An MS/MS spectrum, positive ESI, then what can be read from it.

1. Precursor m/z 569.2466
159.1169 -- 0.087 <C12H15+>,
187.1117 -- 0.108 <C13H15O+>,
290.0999 -- 0.047 <C13H17NNaO5+>,
369.1183 -- 0.098 <C17H21O9+>,
428.1678 -- 0.072 <C21H27NNaO7+>,
444.1780 -- 0.083,
448.2094 -- 0.082,
458.1941 -- 0.050,
476.2046 -- 0.968,
477.2079 -- 0.189,
478.2201 -- 0.140,
493.2311 -- 0.043,
508.2305 -- 1.000 <C27H35NNaO7+>,
509.2338 -- 0.187,
525.2569 -- 0.041 <C27H38N2NaO7+>,
569.2470 -- 0.459 <C28H38N2NaO9+ (precursor)>
Annotation: [M+Na]+ of C28H38N2O9; a weak lead is 17-O-Demethylgeldanamycin, COC1C=CC=C(C)C(=O)NC2=CC(=O)C(O)=C(CC(C)CC(OC)C(O)C(C)C=C(C)C1OC(N)=O)C2=O or something close to it. Estimated probability 0.51. Elutes at 342 s.
Structure candidates for C28H38N2O9 [M+Na]+, most likely first: 17-O-Demethylgeldanamycin, COC1C=CC=C(C)C(=O)NC2=CC(=O)C(O)=C(CC(C)CC(OC)C(O)C(C)C=C(C)C1OC(N)=O)C2=O 0.24; COC1CCC=C(C)C(=O)NC2=CC(=O)C(=O)C(=C2O)C2OC(C(C)C=C(C)C1OC(N)=O)C(OC)CC2C 0.05; other 0.71

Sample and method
Organism or sample type: Streptomyces sp.
Instrument: Q Exactive
Study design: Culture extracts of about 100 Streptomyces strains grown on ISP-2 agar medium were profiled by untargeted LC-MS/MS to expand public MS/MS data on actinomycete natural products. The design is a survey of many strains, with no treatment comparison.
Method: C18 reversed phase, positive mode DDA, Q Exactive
Medium: ISP-2 agar
Time: 14 days
Material: culture extract
Extract: methanol
Data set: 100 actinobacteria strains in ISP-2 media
